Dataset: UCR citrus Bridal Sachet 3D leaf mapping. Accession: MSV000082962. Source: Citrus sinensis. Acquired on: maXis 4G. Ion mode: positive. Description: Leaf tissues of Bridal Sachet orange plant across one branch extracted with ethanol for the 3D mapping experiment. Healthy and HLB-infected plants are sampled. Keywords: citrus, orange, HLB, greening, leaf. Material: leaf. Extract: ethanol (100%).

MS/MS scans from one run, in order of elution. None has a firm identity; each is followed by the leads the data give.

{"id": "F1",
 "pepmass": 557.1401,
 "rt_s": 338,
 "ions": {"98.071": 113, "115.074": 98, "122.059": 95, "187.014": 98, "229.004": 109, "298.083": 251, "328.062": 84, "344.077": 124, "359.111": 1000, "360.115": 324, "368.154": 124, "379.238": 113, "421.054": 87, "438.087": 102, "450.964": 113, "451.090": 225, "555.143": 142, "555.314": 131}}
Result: Tentative composition C26H30KO11+. This scan alone may not settle the call.
Peaks:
- 421.054 C17H18KO10+
- 187.014 C9H8KO2+
- 115.074 C6H11O2+

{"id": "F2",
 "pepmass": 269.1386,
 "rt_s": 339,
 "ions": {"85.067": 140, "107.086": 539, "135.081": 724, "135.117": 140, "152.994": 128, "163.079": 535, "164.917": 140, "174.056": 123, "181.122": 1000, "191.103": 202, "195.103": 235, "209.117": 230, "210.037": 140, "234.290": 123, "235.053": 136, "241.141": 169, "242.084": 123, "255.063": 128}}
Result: Tentative composition C14H21O5+.
Possible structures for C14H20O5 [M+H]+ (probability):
- CC=CCC1(C(=O)OCC)CCC(OC(C)=O)C1=O 4%
- C=CCC1(C(=O)OCC)CCC(C)(OC(C)=O)C1=O 4%
- C=C(COC(C)=O)CC1(C(=O)OCC)CCCC1=O 3%
- something else 89%
Peaks:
- 241.141 C13H21O4+ (loss of CO)
- 209.117 C12H17O3+ (loss of C2H4O2)
- 181.122 C11H17O2+ (loss of C3H4O3)
- 135.117 C10H15+
- 135.081 C9H11O+
- 107.086 C8H11+

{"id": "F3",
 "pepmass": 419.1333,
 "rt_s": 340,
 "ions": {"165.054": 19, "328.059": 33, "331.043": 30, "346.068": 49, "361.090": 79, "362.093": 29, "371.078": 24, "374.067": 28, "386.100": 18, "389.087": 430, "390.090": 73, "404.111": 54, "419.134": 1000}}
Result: [M+H]+ of C21H22O9; a weak lead is 7-Hydroxy-3,3',4',5,6,8-hexamethoxyflavone, COc1ccc(-c2oc3c(OC)c(O)c(OC)c(OC)c3c(=O)c2OC)cc1OC or something close to it.
Possible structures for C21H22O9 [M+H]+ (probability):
- COc1ccc(-c2oc3c(OC)c(OC)c(OC)c(O)c3c(=O)c2OC)cc1OC 30%
- Natsudaidain, COc1ccc(-c2oc3c(OC)c(OC)c(OC)c(OC)c3c(=O)c2O)cc1OC 7%
- 7-Hydroxy-3,3',4',5,6,8-hexamethoxyflavone, COc1ccc(-c2oc3c(OC)c(O)c(OC)c(OC)c3c(=O)c2OC)cc1OC 5%
- Gardenin A, COc1cc(-c2cc(=O)c3c(O)c(OC)c(OC)c(OC)c3o2)cc(OC)c1OC 3%
- something else 55%
Peaks:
- 419.134 C21H23O9+ precursor
- 389.087 C19H17O9+ (loss of C2H6)
- 371.078 C19H15O8+ (loss of C2H8O)
- 361.090 C18H17O8+ (loss of C3H6O)
- 331.043 C16H11O8+ (loss of C5H12O)
- 165.054 C9H9O3+

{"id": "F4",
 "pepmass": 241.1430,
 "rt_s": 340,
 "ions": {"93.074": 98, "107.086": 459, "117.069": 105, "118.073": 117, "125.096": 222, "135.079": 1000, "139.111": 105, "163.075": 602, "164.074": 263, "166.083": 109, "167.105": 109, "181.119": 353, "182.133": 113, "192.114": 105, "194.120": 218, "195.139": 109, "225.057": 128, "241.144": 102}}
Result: Tentative composition C13H21O4+.
Possible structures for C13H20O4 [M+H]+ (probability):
- CC(C)OC(=O)C1C(C)CC2(C)CC1C(=O)O2 10%
- CC(=CC1C(C(=O)OC(C)C)C1(C)C)C(=O)O 3%
- something else 87%
Peaks:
- 241.144 C13H21O4+ precursor
- 195.139 C12H19O2+ (loss of CH2O2)
- 167.105 C10H15O2+ (loss of C3H6O2)
- 163.075 C10H11O2+ (loss of C3H10O2)
- 139.111 C9H15O+
- 135.079 C9H11O+
- 125.096 C8H13O+
- 117.069 C9H9+
- 107.086 C8H11+

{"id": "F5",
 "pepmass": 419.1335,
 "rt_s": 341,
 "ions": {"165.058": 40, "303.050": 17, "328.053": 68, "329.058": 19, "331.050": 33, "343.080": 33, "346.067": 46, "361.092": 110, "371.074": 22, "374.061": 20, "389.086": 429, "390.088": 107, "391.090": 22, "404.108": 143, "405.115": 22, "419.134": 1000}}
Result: [M+H]+ of C21H22O9; a weak lead is 7-Hydroxy-3,3',4',5,6,8-hexamethoxyflavone, COc1ccc(-c2oc3c(OC)c(O)c(OC)c(OC)c3c(=O)c2OC)cc1OC or something close to it.
Possible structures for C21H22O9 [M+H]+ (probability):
- COc1ccc(-c2oc3c(OC)c(OC)c(OC)c(O)c3c(=O)c2OC)cc1OC 30%
- Natsudaidain, COc1ccc(-c2oc3c(OC)c(OC)c(OC)c(OC)c3c(=O)c2O)cc1OC 7%
- 7-Hydroxy-3,3',4',5,6,8-hexamethoxyflavone, COc1ccc(-c2oc3c(OC)c(O)c(OC)c(OC)c3c(=O)c2OC)cc1OC 5%
- Gardenin A, COc1cc(-c2cc(=O)c3c(O)c(OC)c(OC)c(OC)c3o2)cc(OC)c1OC 3%
- something else 55%
Peaks:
- 419.134 C21H23O9+ precursor
- 405.115 C20H21O9+ (loss of CH2)
- 389.086 C19H17O9+ (loss of C2H6)
- 371.074 C19H15O8+ (loss of C2H8O)
- 361.092 C18H17O8+ (loss of C3H6O)
- 343.080 C18H15O7+ (loss of C3H8O2)
- 303.050 C15H11O7+

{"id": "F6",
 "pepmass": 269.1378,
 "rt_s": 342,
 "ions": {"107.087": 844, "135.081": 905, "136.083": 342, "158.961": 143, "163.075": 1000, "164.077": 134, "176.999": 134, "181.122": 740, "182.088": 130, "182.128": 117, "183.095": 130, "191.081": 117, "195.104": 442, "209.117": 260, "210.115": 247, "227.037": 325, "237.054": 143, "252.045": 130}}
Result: Ion formula C14H21O5+; adduct and structure open. This scan alone may not settle the call.

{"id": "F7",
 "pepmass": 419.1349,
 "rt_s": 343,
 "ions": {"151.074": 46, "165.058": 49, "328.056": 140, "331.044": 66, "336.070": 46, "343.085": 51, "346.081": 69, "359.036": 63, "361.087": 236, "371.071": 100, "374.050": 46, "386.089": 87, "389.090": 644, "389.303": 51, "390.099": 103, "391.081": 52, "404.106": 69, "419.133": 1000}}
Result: C21H23O9+; most likely C21H22O9 as [M+H]+. No structure assigned.

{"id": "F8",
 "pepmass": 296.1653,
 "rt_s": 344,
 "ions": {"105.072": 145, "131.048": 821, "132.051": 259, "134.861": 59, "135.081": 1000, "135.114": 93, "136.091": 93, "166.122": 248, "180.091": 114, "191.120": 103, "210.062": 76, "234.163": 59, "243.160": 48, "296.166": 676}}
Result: Tentatively Herclavine, COc1ccc(CCN(C)C(=O)C=Cc2ccccc2)cc1 (C19H21NO2, [M+H]+). This scan alone may not settle the call.
Possible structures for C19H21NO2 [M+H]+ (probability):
- Herclavine, COc1ccc(CCN(C)C(=O)C=Cc2ccccc2)cc1 50%
- CC(NC(=O)C=Cc1ccccc1)=C1C(=O)CC2C1C2(C)C 5%
- something else 45%
Peaks:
- 296.166 C19H22NO2+ precursor
- 166.122 C10H16NO+
- 135.081 C9H11O+
- 131.048 C9H7O+

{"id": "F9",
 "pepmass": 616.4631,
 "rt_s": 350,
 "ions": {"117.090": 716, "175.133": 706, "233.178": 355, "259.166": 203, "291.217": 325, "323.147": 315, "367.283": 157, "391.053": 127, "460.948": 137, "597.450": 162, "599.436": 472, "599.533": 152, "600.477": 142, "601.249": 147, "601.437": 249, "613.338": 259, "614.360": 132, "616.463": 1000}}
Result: Tentative composition C30H66NO11+. This scan alone may not settle the call.

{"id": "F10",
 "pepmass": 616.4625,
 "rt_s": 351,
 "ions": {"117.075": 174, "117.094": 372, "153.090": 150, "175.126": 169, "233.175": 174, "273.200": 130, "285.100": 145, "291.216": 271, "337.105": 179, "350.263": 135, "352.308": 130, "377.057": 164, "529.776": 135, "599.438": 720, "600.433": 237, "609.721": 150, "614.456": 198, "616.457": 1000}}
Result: Tentative composition C30H66NO11+. This scan alone may not settle the call.

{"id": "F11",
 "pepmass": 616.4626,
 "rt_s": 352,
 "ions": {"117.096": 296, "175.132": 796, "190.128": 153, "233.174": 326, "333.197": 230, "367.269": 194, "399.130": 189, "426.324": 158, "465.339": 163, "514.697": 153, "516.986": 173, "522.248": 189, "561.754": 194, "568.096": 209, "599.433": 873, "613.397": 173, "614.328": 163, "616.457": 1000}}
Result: Tentative composition C30H66NO11+. This scan alone may not settle the call. Much of the strong signal is not assigned to this ion.

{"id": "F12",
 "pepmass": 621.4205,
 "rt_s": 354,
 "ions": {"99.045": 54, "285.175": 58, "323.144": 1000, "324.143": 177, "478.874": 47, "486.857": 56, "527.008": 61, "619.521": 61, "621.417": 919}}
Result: Tentatively PPG (10), CC(O)COC(C)COC(C)COC(C)COC(C)COC(C)COC(C)COC(C)COC(C)COC(C)CO (C30H62O11, [M+Na]+). Another ion of the same compound would help confirm this.
Peaks:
- 621.417 C30H62NaO11+ precursor
- 99.045 C5H7O2+

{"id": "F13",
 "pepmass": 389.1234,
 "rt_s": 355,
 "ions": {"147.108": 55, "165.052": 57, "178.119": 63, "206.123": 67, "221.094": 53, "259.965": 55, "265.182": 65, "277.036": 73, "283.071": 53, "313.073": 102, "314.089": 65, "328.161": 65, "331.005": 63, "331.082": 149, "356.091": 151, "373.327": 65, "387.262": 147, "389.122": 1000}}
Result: [M+H]+ of C20H20O8; a weak lead is Artemetin, COc1ccc(-c2oc3cc(OC)c(OC)c(O)c3c(=O)c2OC)cc1OC or something close to it.

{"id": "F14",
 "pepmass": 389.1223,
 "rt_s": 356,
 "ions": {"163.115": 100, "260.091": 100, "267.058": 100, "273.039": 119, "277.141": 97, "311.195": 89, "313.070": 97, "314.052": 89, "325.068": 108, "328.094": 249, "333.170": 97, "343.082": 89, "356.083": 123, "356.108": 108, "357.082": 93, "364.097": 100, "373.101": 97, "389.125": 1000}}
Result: Tentatively Artemetin, COc1ccc(-c2oc3cc(OC)c(OC)c(O)c3c(=O)c2OC)cc1OC (C20H20O8, [M+H]+).

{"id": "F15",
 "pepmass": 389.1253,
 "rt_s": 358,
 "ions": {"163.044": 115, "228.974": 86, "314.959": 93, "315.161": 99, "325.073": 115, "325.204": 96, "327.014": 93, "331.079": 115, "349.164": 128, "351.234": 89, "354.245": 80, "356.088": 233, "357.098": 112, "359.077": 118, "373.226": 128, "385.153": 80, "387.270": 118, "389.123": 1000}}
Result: Ion formula C20H21O8+; adduct and structure open. This scan alone may not settle the call.

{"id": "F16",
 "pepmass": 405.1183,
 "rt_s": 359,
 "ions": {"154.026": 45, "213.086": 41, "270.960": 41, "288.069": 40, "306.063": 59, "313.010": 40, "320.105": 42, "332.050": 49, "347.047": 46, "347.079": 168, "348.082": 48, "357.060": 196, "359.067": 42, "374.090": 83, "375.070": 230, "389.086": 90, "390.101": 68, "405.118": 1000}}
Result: C20H21O9+; most likely C20H20O9 as [M+H]+. No structure assigned.

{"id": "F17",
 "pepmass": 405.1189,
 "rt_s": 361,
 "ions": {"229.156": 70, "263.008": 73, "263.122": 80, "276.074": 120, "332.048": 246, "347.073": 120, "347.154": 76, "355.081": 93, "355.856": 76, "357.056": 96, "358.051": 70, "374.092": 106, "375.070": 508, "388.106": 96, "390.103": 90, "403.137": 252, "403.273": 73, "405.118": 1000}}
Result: C20H21O9+; most likely C20H20O9 as [M+H]+. No structure assigned.

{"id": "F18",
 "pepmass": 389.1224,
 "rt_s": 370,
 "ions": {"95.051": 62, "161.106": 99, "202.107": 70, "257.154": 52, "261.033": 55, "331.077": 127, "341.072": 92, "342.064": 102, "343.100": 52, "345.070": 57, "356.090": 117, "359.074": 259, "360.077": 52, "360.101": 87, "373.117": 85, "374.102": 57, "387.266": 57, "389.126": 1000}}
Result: C20H21O8+; most likely C20H20O8 as [M+H]+. No structure assigned.

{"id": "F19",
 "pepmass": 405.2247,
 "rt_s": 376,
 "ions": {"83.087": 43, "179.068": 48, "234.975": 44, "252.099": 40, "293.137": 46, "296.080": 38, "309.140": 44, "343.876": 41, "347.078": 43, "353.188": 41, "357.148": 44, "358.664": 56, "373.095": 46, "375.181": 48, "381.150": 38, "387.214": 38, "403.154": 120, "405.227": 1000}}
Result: Losses from the precursor: H2O to 387.214. Low-mass fragments fit 83.087 C6H11+.

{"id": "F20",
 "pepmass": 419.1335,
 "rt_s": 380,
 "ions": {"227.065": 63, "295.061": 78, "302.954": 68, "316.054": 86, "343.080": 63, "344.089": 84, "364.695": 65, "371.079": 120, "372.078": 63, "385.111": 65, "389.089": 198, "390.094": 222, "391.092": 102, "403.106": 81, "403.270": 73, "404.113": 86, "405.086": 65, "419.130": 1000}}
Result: C21H23O9+; most likely C21H22O9 as [M+H]+. No structure assigned.

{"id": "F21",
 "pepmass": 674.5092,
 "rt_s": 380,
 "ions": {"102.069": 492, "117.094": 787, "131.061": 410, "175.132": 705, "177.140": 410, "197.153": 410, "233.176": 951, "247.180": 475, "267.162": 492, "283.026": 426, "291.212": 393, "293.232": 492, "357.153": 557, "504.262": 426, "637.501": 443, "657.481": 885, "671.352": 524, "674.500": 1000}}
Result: Tentative composition C33H72NO12+. Another ion of the same compound would help confirm this.

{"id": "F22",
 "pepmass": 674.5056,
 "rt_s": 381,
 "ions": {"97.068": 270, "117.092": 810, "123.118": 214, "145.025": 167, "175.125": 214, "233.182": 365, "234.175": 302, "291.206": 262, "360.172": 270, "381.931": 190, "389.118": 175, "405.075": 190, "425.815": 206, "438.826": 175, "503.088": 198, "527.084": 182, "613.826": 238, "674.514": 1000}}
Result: Low-mass fragments fit 123.118 C9H15+, 117.092 C6H13O2+.

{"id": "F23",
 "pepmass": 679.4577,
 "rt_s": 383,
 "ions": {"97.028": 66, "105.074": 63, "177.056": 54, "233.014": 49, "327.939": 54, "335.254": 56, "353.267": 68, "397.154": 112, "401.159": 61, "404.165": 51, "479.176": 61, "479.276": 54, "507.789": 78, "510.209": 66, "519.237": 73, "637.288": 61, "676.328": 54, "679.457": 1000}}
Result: Tentative composition C33H68NaO12+. Another ion of the same compound would help confirm this.

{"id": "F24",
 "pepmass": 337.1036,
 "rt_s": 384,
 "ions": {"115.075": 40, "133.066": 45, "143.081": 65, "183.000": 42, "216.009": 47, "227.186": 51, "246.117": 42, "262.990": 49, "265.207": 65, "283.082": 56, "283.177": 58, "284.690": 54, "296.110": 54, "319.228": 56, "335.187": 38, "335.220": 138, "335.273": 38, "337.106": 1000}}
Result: Tentative composition C18H18NaO5+. Another ion of the same compound would help confirm this.

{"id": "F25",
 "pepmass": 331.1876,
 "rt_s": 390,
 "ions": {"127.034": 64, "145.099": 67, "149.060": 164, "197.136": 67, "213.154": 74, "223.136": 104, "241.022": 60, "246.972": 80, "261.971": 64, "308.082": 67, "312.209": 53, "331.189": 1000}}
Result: Ion formula C18H28NaO4+; adduct and structure open. Another ion of the same compound would help confirm this.
